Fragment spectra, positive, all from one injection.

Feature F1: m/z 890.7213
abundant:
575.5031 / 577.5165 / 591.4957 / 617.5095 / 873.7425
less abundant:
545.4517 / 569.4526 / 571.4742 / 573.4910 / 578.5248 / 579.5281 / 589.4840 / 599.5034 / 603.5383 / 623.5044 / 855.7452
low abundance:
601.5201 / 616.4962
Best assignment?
Ion formula C57H96NO6+; adduct and structure open. RT 582 s.

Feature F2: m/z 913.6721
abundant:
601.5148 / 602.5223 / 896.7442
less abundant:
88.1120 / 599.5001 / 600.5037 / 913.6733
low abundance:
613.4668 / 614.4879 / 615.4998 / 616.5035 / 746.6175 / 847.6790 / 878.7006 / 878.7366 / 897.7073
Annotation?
Tentative composition C57H94KO6+. This ion alone may not settle the call. RT 584 s.

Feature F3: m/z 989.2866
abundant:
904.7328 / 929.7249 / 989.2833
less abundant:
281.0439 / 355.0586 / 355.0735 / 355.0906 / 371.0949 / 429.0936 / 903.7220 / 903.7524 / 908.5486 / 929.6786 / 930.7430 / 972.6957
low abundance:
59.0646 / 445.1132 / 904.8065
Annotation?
Reads as siloxane background ion. This scan alone may not settle the call. RT 618 s.

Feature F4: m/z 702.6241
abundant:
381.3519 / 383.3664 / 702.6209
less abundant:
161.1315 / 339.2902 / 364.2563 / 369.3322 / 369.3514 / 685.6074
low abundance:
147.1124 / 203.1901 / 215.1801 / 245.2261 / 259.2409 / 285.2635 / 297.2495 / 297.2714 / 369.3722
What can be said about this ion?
Tentatively SE 28:2/20:4, CCC=CCC=CCC=CCC=CCCCCCCC(=O)OC1CCC2(C)C(=CCC3C2CCC2(C)C(C(C)C=CC(C)C(C)C)CCC32)C1 or a related isomer (C48H76O2, [M+NH4]+). Likely class: Steroids and steroid derivatives. RT 629 s.
Possible structures for C48H76O2 [M+NH4]+ (probability): 0.69 SE 28:2/20:4, CCC=CCC=CCC=CCC=CCCCCCCC(=O)OC1CCC2(C)C(=CCC3C2CCC2(C)C(C(C)C=CC(C)C(C)C)CCC32)C1 | 0.03 CCC=CCC=CCC=CCC=CCCCCCC(=O)OC1CCC2(C)C(=CCC3C2CCC2(C)C(C(C)C=CC(CC)C(C)C)CCC32)C1 | 0.28 none of these
Fragment ions: 161.1315 C12H17+ | 339.2902 C24H37N+• | 369.3514 C27H45+ | 381.3519 C28H45+ | 383.3664 C28H47+ | 702.6209 precursor

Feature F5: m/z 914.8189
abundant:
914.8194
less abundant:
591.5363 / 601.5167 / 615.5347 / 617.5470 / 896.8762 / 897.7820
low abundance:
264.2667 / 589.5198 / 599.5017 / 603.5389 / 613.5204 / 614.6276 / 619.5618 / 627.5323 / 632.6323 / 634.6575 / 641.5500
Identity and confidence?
Ion formula C58H108NO6+; adduct and structure open. Likely class: Glycerolipids. RT 635 s.
Fragment ions: 589.5198 C38H69O4+ | 591.5363 C38H71O4+ | 599.5017 C39H67O4+ | 601.5167 C39H69O4+ | 613.5204 C40H69O4+ | 615.5347 C40H71O4+ | 617.5470 C40H73O4+ | 627.5323 C41H71O4+ | 632.6323 C42H82NO2+ | 641.5500 C42H73O4+ | 914.8194 precursor

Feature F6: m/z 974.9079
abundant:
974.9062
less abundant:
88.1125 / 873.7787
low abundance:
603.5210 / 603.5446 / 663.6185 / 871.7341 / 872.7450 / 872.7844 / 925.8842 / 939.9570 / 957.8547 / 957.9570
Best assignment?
Tentative composition C62H120NO6+. RT 653 s.

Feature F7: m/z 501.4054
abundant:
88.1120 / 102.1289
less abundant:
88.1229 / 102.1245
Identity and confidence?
Tentative composition C31H53N2O3+. RT 677 s.
Fragment ions: 88.1120 C5H14N+

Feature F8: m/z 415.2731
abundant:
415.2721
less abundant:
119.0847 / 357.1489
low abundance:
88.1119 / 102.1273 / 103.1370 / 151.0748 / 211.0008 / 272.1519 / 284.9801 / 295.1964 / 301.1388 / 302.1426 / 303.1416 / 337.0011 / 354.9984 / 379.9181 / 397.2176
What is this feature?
Low-mass fragments fit 119.0847 C9H11+, 102.1273 C6H16N+, 88.1119 C5H14N+. RT 707 s.

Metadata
Sample metadata: run type: pooled QC; method: positive mode QTOF lipidomics
Dataset: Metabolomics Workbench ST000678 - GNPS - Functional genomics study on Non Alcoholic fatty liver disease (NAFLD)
Tags: Metabolomics Workbench, ST000678, MS analysis
Repository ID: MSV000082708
